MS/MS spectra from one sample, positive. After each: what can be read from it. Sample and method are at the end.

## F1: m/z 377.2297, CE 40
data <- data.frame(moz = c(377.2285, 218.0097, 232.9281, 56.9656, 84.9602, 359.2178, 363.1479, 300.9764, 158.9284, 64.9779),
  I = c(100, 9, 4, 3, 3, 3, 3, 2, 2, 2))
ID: No annotation. It comes off at 7.1 min.

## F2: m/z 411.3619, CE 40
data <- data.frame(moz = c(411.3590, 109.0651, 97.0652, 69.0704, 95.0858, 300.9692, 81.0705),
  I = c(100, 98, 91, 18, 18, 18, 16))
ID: Best ion formula, uncertain: C29H47O+. Class: Steroids and steroid derivatives. This scan alone may not settle the call. Estimated probability 0.86. The spectrum may be mixed. It comes off at 7.1 min.
Peaks:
- 411.3590: C29H47O+ (precursor)
- 109.0651: C7H9O+
- 97.0652: C6H9O+
- 95.0858: C7H11+
- 81.0705: C6H9+
- 69.0704: C5H9+
Candidates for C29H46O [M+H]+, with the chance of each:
- Stigmasta-4,22-dien-3-one, CCC(C=CC(C)C1CCC2C3CCC4=CC(=O)CCC4(C)C3CCC12C)C(C)C 16%
- CCC(=CCC(C)C)C(C)C1CCC2C3CCC4=CC(=O)CCC4(C)C3CCC12C 7%
- CC(C)=C(C)CCC(C)C1CCC2C3C(C)CC4=CC(=O)CCC4(C)C3CCC12C 7%
- C=C(CCC(C)C1CCC2C3CCC4=CC(=O)CCC4(C)C3CCC12C)C(C)(C)C 6%
- C=C(C)C(C)(C)CCC(C)C1CCC2C3CCC4=CC(=O)CCC4(C)C3CCC12C 5%
- none of these 59%

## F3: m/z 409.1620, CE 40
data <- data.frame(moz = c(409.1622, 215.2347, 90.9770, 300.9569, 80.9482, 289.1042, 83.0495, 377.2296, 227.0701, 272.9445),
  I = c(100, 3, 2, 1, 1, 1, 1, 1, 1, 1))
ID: Best ion formula, uncertain: C22H26NaO6+. This scan alone may not settle the call. It comes off at 7.1 min.

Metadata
Organism or sample type: Triticum aestivum
Acquired on: Thermo Q Exactive HF-X Orbitrap
Sample: method: positive polarity, C18; material: grain; strain: Zhoumai 22; extract: 80% methanol; cultivar: ZM22; sample source: wheat grains
Data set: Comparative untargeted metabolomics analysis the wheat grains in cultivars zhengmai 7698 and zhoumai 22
